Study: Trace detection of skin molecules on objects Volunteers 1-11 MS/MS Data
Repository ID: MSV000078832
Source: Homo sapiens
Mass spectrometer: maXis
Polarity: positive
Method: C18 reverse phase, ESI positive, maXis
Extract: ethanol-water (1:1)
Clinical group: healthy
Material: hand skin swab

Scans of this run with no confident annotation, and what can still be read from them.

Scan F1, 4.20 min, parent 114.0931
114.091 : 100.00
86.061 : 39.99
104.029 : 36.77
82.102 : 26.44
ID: Best ion formula, uncertain: C6H12NO+. A better scan would help confirm this.

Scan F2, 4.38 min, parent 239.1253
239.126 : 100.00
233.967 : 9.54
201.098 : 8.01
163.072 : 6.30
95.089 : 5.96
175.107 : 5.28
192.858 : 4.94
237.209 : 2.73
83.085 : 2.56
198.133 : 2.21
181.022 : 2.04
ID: Mass differences fit CH2O2 + H2O to 175.107. Low-mass fragments fit 83.085 C6H11+. No formula scored well. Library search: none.

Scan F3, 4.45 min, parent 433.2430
415.233 : 100.00 "C21H35O8+ loss of H2O"
245.138 : 91.65 "C12H21O5+"
227.127 : 91.21 "C12H19O4+"
171.102 : 41.04 "C9H15O3+"
397.223 : 35.86 "C21H33O7+ loss of 2 H2O"
125.096 : 28.69 "C8H13O+"
416.241 : 22.31 "C21H36O8+•"
97.099 : 17.53
244.935 : 15.93
228.130 : 15.73
125.119 : 14.75
417.253 : 13.75
415.323 : 13.15
171.132 : 12.55
249.108 : 12.55
268.158 : 11.35
403.264 : 11.35
175.096 : 11.16 "C8H15O4+"
ID: Best ion formula, uncertain: C21H37O9+.

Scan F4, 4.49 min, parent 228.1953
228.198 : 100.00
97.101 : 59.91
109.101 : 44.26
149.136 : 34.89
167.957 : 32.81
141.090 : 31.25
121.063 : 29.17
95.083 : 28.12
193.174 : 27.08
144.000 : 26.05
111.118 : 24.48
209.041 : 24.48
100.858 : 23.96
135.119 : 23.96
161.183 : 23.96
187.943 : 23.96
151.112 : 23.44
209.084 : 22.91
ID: Low-mass fragments fit 111.118 C8H15+, 109.101 C8H13+, 97.101 C7H13+. No formula scored well. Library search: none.

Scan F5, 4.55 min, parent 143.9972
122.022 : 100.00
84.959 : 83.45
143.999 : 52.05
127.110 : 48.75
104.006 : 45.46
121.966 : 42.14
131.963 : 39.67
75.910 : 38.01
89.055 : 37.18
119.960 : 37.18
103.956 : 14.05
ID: Likely inorganic or metal-containing ion. A better scan would help confirm this. Estimated probability 0.60.

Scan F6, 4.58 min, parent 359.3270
359.328 : 100.00 "C20H43N2O3+ precursor"
240.232 : 80.57 "C15H30NO+"
241.235 : 12.96
160.098 : 6.75
335.691 : 3.88
160.126 : 3.51
183.178 : 3.40
222.122 : 3.24
144.147 : 3.19
357.212 : 3.13
114.103 : 3.08
161.095 : 2.98
213.048 : 2.92
342.249 : 2.92
304.143 : 2.82
322.115 : 2.82
343.173 : 2.76
205.217 : 2.71
ID: Best ion formula, uncertain: C20H43N2O3+. A better scan would help confirm this. Estimated probability 0.69.
Candidates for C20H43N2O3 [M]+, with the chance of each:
0.45 CCCCCCCCCCCC(=O)NCCC[N+](C)(C)CC(O)CO
0.55 other

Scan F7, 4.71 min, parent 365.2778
365.277 : 100.00 "C19H38N2NaO3+ precursor"
307.273 : 17.48
240.230 : 11.96
262.214 : 10.28 "C15H29NNaO+"
126.052 : 7.98 "C4H9NNaO2+"
308.276 : 7.40
263.216 : 3.39
241.239 : 2.11
309.278 : 2.08
223.158 : 1.63
363.279 : 1.49
250.144 : 1.47
271.133 : 1.36
356.704 : 1.33
361.721 : 1.33
363.125 : 1.33
125.096 : 1.31 "C8H13O+"
97.030 : 1.28
ID: [M+Na]+ of C19H38N2O3: Lauramidopropyl betaine, CCCCCCCCCCCC(=O)NCCC[N+](C)(C)CC(=O)[O-], or an isomer much like it. A better scan would help confirm this. Estimated probability 0.91.
Candidates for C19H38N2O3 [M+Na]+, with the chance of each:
0.91 Lauramidopropyl betaine, CCCCCCCCCCCC(=O)NCCC[N+](C)(C)CC(=O)[O-]
0.09 other

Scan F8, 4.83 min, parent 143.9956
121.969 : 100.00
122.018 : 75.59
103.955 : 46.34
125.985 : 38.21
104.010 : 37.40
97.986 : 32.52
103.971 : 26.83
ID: Likely inorganic or metal-containing ion. Estimated probability 0.80.

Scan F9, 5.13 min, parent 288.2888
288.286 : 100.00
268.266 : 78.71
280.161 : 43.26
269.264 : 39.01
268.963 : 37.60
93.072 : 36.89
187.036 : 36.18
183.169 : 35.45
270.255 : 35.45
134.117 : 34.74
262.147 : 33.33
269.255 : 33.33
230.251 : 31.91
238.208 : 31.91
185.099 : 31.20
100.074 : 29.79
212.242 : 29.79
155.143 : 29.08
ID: Low-mass fragments fit 134.117 C6H16NO2+. No formula scored well. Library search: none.

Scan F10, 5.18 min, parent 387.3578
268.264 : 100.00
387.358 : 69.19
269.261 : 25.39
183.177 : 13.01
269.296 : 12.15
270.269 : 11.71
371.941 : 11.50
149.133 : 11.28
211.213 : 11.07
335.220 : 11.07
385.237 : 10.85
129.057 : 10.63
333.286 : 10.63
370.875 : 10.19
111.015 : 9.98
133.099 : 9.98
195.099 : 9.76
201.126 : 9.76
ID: Low-mass fragments fit 149.133 C11H17+. No formula scored well. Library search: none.

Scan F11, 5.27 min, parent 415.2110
119.085 : 100.00 "C9H11+"
135.079 : 12.78 "C9H11O+"
120.089 : 10.17
129.054 : 9.46 "C6H9O3+"
415.213 : 8.05 "C22H32NaO6+ precursor"
147.071 : 7.48
91.055 : 6.57
281.136 : 5.08
279.083 : 4.38 "C12H16NaO6+"
145.099 : 4.17
309.130 : 4.10 "C14H22NaO6+"
413.274 : 4.03
126.985 : 3.96
149.072 : 3.96
99.031 : 3.60
107.951 : 3.53
373.696 : 3.53
412.738 : 3.53
ID: Ion C22H32NaO6+, likely [M+Na]+ of C22H32O6; structure open. A better scan would help confirm this. Estimated probability 0.80.
Candidates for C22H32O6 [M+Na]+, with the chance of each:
0.39 CC(=O)OC1(C)C(OC(=O)C2(C)OC2C)CCC2(C)CC(=O)C(=C(C)C)CC21
0.61 other

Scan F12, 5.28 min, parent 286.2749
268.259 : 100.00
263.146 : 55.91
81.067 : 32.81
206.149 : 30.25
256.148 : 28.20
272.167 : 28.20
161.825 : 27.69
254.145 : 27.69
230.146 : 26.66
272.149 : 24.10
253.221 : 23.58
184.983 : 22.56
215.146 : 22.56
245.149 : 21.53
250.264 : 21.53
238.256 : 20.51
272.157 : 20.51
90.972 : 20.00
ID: Best ion formula, uncertain: C17H36NO2+. A better scan would help confirm this. Some main peaks are unassigned, so the spectrum may be mixed.

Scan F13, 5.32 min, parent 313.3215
268.264 : 100.00 "C17H34NO+ loss of C2H7N"
313.320 : 81.25 "C19H41N2O+ precursor"
269.267 : 22.19
116.107 : 15.49 "C6H14NO+"
268.301 : 8.21 "C18H38N+ loss of CH3NO"
98.101 : 8.09
245.146 : 7.28
295.263 : 7.17
270.272 : 6.71
257.138 : 6.59
127.113 : 6.48 "C8H15O+"
263.098 : 5.90
188.079 : 5.78
97.102 : 5.20
103.121 : 5.09
254.257 : 5.09
137.133 : 4.97 "C10H17+"
237.769 : 4.97
ID: Ion C19H41N2O+, likely [M+H]+ of C19H40N2O; structure open. A better scan would help confirm this. Estimated probability 0.74.

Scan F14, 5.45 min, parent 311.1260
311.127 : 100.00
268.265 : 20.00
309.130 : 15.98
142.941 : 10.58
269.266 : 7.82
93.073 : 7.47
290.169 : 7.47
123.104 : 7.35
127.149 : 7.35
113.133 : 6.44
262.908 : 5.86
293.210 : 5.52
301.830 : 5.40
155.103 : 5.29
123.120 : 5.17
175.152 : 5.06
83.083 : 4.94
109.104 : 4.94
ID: Low-mass fragments fit 127.149 C9H19+, 113.133 C8H17+. No formula scored well. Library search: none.

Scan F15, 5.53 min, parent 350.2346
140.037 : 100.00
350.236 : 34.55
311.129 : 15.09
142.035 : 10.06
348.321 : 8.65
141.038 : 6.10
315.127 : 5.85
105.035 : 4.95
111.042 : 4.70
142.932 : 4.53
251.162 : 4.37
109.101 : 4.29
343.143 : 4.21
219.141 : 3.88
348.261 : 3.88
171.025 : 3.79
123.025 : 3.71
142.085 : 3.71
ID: Best ion formula, uncertain: C20H32NO4+. Some main peaks are unassigned, so the spectrum may be mixed.

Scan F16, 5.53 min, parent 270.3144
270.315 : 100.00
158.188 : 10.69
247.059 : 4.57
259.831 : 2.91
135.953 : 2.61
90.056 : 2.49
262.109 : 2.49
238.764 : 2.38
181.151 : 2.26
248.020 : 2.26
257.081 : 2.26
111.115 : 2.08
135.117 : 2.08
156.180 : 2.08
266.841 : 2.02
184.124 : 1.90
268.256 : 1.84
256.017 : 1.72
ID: No formula scored well. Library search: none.

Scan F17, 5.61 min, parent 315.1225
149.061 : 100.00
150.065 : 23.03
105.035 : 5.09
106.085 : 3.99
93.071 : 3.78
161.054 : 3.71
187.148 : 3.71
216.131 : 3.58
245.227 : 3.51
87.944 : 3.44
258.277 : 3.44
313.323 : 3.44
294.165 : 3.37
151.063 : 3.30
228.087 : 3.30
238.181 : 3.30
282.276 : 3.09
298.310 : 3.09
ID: No formula scored well. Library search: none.

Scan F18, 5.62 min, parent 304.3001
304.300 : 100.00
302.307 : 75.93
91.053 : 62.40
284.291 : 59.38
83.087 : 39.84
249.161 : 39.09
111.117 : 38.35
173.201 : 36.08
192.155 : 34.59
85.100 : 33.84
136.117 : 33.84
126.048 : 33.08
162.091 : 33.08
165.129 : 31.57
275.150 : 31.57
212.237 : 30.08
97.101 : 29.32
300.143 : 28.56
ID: Best ion formula, uncertain: C21H38N+. A better scan would help confirm this. Some main peaks are unassigned, so the spectrum may be mixed.

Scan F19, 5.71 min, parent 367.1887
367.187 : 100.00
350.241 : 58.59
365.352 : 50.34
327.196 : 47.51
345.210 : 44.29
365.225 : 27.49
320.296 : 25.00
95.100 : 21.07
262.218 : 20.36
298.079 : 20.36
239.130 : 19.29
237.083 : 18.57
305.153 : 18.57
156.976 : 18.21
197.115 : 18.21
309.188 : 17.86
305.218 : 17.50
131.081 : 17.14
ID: Best ion formula, uncertain: C21H28NaO4+. Another ion of the same compound would help confirm this. Some main peaks are unassigned, so the spectrum may be mixed.

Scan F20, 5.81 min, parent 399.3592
296.296 : 100.00 "C19H38NO+"
297.299 : 14.99
399.358 : 11.91 "C23H47N2O3+ precursor"
282.281 : 3.02
239.234 : 2.79
298.300 : 2.23
ID: Likely pendecamaine, CCCCCCCCCCCCCCCC(=O)NCCC[N+](C)(C)CC(=O)[O-] or a close isomer (C23H46N2O3, [M+H]+). Likely class: Carboxylic acids and derivatives. Estimated probability 0.80.
Candidates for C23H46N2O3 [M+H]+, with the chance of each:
0.80 pendecamaine, CCCCCCCCCCCCCCCC(=O)NCCC[N+](C)(C)CC(=O)[O-]
0.20 other

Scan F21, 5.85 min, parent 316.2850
316.285 : 100.00 "C18H38NO3+ precursor"
134.118 : 71.19 "C6H16NO2+"
298.274 : 62.16 "C18H36NO2+ loss of H2O"
116.106 : 36.35 "C6H14NO+"
98.098 : 26.22
299.274 : 17.48
241.216 : 15.36 "C15H29O2+ loss of C3H9NO"
117.109 : 10.77
135.119 : 10.02
88.065 : 6.61
86.058 : 5.97
255.250 : 5.97
216.060 : 5.76
213.127 : 5.55
165.136 : 5.44
187.109 : 5.44
296.299 : 5.44
275.150 : 5.33
ID: Best ion formula, uncertain: C18H38NO3+. A better scan would help confirm this. Estimated probability 0.80.
Candidates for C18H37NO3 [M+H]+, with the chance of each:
0.06 N,N-bis(2-hydroxypropyl)dodecanamide, CCCCCCCCCCCC(=O)N(CC(C)O)CC(C)O
0.04 N,N-bis(3-hydroxypropyl)dodecanamide, CCCCCCCCCCCC(=O)N(CCCO)CCCO
0.90 other

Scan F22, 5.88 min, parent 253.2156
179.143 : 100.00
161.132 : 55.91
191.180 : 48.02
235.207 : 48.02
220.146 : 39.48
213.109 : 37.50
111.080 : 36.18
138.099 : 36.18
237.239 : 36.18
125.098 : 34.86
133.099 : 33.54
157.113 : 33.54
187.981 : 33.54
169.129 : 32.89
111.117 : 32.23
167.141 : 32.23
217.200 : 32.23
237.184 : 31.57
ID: Low-mass fragments fit 111.117 C8H15+. No formula scored well. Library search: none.

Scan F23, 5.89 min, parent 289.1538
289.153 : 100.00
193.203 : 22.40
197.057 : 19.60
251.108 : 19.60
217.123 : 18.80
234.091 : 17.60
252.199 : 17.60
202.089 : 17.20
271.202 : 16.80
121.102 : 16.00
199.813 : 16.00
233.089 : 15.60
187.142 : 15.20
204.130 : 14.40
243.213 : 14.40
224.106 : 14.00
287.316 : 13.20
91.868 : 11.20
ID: Mass differences fit C4H8 to 233.089. Low-mass fragments fit 121.102 C9H13+. No formula scored well. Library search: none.

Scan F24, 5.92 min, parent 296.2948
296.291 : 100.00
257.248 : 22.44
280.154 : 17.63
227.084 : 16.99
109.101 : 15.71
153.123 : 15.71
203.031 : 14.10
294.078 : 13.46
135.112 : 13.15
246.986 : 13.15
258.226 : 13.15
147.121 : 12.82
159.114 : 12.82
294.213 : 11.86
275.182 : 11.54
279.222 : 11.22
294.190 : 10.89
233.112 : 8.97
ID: Low-mass fragments fit 109.101 C8H13+. No formula scored well. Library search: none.

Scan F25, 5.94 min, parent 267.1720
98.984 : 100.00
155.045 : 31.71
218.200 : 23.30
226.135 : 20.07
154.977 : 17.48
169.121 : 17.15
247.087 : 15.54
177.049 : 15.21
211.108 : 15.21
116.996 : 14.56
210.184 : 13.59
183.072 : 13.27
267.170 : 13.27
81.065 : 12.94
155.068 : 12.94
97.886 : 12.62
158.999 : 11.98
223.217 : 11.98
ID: Mass differences fit C4H8 to 211.108. No formula scored well. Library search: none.
